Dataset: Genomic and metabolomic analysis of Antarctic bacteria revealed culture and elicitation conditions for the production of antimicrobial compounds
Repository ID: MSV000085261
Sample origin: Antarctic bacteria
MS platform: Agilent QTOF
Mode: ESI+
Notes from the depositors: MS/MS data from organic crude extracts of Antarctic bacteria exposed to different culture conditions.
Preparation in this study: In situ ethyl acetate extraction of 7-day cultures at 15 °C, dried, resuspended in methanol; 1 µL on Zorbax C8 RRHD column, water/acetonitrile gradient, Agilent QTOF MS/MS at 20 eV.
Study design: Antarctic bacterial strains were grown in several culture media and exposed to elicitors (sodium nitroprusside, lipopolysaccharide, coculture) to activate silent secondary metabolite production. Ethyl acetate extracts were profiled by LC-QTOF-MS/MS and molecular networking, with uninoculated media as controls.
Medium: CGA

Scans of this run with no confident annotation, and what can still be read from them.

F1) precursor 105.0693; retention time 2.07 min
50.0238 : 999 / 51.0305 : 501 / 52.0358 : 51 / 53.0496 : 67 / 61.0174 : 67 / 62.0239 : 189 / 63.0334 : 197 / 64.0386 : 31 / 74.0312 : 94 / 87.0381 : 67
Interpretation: Ion formula probably C8H9+. Much of the strong signal is not assigned to this ion.

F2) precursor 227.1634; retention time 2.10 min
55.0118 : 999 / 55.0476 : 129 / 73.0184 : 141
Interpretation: The ion is C13H23O3+. A better scan would help confirm this. Much of the strong signal is not assigned to this ion.

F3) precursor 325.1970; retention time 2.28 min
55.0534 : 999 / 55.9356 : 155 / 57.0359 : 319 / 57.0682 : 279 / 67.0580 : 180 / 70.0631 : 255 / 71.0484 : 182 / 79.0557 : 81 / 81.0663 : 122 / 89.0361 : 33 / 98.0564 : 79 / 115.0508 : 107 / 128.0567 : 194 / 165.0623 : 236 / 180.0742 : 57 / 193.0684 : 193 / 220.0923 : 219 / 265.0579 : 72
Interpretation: Fragments with one fitting formula: 57.0682 C4H9+, 55.0534 C4H7+.

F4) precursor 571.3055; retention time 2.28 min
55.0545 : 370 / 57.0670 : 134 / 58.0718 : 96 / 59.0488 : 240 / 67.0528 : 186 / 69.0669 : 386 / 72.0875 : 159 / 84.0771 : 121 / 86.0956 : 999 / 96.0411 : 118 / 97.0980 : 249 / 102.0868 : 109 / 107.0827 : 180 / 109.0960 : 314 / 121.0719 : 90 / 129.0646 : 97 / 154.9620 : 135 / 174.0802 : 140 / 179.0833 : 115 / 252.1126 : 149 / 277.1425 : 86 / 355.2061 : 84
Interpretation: Fragments with one fitting formula: 86.0956 C5H12N+, 59.0488 C3H7O+, 55.0545 C4H7+.

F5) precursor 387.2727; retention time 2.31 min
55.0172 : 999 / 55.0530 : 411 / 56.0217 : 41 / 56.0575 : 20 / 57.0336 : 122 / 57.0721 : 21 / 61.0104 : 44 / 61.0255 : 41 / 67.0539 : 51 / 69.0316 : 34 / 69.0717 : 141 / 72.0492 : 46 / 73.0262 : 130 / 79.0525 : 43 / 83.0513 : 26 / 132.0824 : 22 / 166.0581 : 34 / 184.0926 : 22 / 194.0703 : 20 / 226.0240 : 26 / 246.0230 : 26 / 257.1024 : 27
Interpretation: Fragments with one fitting formula: 57.0336 C3H5O+, 55.0530 C4H7+, 55.0172 C3H3O+.

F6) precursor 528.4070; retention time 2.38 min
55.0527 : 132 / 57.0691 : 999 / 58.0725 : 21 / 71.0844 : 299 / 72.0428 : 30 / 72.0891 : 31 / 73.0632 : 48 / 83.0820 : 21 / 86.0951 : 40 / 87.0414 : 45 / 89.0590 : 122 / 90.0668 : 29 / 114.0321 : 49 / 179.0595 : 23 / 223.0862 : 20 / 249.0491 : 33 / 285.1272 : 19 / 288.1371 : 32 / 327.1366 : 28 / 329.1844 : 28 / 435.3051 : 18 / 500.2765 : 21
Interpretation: [M+NH4]+ of C26H54O9; a weak lead is CCCCCCCCCCOCCOCCOCCOCCOCCOCCOCCOCCO or something close to it. Likely class: Organooxygen compounds.
Ranked candidates for C26H54O9 [M+NH4]+: 0.60 CCCCCCCCCCOCCOCCOCCOCCOCCOCCOCCOCCO; 0.40 other

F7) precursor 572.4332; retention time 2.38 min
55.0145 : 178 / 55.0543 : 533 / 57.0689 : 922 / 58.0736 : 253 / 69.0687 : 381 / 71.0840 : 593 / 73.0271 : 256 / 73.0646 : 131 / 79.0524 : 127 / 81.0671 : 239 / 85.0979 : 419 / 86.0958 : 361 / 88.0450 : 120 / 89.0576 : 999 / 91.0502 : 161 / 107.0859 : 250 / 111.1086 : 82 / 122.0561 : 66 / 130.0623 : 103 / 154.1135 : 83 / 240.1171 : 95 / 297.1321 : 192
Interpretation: The ion is C28H62NO10+.

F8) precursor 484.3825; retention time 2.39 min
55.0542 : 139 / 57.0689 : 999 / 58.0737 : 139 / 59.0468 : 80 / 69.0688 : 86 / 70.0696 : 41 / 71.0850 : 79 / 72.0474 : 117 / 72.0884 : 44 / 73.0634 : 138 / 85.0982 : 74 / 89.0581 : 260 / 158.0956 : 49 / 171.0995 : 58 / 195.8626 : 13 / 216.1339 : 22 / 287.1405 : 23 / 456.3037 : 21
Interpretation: Likely formula C24H50O8 ([M+NH4]+, ion C24H54NO8+).
Ranked candidates for C24H50O8 [M+NH4]+: 0.50 CCCCCCCCCCOCCOCCOCCOCCOCCOCCOCCO; 0.05 CC(C)CCCCCCCOCCOCCOCCOCCOCCOCCOCCO; 0.04 CCCCCCCCOCCOCCOCCOCCOCCOCCOCCOCC; 0.41 other

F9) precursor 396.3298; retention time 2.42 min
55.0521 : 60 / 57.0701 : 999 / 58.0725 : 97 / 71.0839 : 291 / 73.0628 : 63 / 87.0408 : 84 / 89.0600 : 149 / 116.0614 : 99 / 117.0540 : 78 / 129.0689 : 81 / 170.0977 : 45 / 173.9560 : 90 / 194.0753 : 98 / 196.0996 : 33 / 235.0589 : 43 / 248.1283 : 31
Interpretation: Ion formula probably C20H46NO6+.
Ranked candidates for C20H42O6 [M+NH4]+: 0.17 2-[2-[2-[2-(2-decoxyethoxy)ethoxy]ethoxy]ethoxy]ethanol, CCCCCCCCCCOCCOCCOCCOCCOCCO; 0.06 CCCCCCCCOCCOCCOCCOCCOCCOCC; 0.04 CCCCC(CC)COCCOCCOCCOCCOCCOCC (in silico); 0.73 other

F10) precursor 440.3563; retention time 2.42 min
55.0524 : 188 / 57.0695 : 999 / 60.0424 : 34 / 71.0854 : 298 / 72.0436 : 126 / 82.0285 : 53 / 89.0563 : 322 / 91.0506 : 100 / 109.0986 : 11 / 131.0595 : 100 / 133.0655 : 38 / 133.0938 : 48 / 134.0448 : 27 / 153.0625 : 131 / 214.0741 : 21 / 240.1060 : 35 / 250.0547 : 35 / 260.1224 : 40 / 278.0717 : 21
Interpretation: Likely formula C22H46O7 ([M+NH4]+, ion C22H50NO7+).
Ranked candidates for C22H46O7 [M+NH4]+: 0.50 CCCCCCCCCCOCCOCCOCCOCCOCCOCCO; 0.50 other

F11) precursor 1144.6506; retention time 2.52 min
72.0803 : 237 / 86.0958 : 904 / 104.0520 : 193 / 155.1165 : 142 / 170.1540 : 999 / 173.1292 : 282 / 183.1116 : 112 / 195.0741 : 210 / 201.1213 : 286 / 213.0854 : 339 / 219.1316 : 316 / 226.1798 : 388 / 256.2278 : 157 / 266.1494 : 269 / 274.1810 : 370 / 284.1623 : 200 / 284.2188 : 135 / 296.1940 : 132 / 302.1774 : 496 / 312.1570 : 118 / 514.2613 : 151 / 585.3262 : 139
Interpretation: Fragments with one fitting formula: 86.0958 C5H12N+, 72.0803 C4H10N+.

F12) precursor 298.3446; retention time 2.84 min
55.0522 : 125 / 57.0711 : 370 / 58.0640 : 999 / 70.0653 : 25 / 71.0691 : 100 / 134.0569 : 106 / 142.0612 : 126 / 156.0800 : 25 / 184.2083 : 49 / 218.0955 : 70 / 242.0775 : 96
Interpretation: The ion is C20H44N+. Likely class: Organonitrogen compounds. A better scan would help confirm this.

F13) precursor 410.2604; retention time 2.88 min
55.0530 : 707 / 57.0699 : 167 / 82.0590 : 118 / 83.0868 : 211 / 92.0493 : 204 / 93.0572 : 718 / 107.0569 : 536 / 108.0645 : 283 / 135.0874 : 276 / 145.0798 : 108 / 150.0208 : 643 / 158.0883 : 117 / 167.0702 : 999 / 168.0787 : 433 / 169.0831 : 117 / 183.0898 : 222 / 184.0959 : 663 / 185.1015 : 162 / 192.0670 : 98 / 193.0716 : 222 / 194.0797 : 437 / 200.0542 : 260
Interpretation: Fragments with one fitting formula: 108.0645 C3H10NO3+, 92.0493 C6H6N+, 83.0868 C6H11+, 57.0699 C4H9+, 55.0530 C4H7+.

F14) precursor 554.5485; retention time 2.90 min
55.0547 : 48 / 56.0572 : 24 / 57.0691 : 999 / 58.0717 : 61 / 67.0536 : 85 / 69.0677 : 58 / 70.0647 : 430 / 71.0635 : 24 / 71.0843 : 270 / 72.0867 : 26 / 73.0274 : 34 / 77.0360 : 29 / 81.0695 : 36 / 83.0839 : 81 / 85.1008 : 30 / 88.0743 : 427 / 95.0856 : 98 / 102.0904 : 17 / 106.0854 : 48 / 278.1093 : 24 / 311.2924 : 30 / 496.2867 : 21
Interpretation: Ion formula probably C35H72NO3+.

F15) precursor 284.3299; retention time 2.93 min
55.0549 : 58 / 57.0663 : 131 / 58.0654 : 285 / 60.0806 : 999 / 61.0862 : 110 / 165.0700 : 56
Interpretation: Likely cetrimonium, CCCCCCCCCCCCCCCC[N+](C)(C)C or a close isomer (C19H42N, [M]+).
Ranked candidates for C19H42N [M]+: 0.89 cetrimonium, CCCCCCCCCCCCCCCC[N+](C)(C)C; 0.11 other

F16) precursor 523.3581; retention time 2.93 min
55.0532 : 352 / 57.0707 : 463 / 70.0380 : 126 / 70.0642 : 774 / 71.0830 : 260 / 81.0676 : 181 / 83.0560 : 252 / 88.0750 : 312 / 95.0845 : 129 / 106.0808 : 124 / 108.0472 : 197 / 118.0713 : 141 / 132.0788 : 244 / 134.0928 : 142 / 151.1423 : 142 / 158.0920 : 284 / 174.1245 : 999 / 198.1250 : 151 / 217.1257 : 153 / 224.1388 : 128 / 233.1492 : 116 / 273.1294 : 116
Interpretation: Fragments with one fitting formula: 88.0750 C4H10NO+, 70.0642 C4H8N+, 57.0707 C4H9+, 55.0532 C4H7+.

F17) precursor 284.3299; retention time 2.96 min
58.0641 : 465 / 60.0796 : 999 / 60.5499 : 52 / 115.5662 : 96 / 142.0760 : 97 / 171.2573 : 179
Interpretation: The ion is C19H42N+.

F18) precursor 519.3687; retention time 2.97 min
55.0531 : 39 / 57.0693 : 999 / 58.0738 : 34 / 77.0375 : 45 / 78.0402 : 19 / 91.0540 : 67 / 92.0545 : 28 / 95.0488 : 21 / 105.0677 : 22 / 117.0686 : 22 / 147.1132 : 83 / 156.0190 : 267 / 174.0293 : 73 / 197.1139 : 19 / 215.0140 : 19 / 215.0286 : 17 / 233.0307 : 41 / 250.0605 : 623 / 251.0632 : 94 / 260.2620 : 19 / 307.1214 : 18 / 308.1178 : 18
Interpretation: Fragments with one fitting formula: 91.0540 C7H7+, 57.0693 C4H9+.

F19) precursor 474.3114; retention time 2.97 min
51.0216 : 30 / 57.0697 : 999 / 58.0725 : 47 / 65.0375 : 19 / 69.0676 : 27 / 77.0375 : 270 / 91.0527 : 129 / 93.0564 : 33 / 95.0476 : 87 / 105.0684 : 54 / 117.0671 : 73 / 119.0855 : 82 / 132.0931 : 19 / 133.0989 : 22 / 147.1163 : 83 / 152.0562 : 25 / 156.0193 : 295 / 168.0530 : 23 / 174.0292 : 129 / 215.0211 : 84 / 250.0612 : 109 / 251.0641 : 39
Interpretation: Ion formula probably C28H45NO3P+. Likely class: Benzene and substituted derivatives.
Ranked candidates for C28H44NO3P [M+H]+: 0.15 CC(C)(C)c1ccc(OP(N)(=O)Oc2ccc(C(C)(C)C)cc2C(C)(C)C)c(C(C)(C)C)c1 (in silico); 0.85 other

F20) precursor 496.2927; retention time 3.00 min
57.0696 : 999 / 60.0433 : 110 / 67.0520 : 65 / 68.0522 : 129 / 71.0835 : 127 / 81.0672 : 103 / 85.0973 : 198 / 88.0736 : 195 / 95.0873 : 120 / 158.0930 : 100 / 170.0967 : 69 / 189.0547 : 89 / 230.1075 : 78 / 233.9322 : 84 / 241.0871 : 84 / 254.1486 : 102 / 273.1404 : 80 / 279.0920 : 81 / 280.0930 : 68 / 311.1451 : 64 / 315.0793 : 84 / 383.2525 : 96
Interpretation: Ion formula probably C28H44NNaO3P+. This ion alone may not settle the call.

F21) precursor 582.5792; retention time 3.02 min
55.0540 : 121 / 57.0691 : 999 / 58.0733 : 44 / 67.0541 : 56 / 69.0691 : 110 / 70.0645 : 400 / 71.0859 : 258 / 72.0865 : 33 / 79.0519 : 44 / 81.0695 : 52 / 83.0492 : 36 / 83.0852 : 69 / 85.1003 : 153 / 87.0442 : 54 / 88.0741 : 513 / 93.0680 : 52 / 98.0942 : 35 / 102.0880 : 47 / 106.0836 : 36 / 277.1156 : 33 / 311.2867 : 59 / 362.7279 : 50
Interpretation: Formula candidates: C37H76NO3+ (score 0.77, explains 78%). Top candidate: [M+H]+ of C37H75NO3. Fragments with one fitting formula: 88.0741 C4H10NO+, 85.1003 C6H13+, 83.0852 C6H11+, 71.0859 C5H11+, 70.0645 C4H8N+, 69.0691 C5H9+, 57.0691 C4H9+, 55.0540 C4H7+.

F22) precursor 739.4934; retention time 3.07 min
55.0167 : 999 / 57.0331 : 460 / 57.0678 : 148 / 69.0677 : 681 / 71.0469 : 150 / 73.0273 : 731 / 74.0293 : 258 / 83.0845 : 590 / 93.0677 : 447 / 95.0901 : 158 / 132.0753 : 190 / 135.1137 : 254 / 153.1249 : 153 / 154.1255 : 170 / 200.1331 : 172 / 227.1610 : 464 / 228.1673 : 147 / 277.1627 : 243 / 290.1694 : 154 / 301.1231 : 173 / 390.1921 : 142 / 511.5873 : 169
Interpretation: Fragments with one fitting formula: 83.0845 C6H11+, 73.0273 C3H5O2+, 57.0331 C3H5O+, 55.0167 C3H3O+.
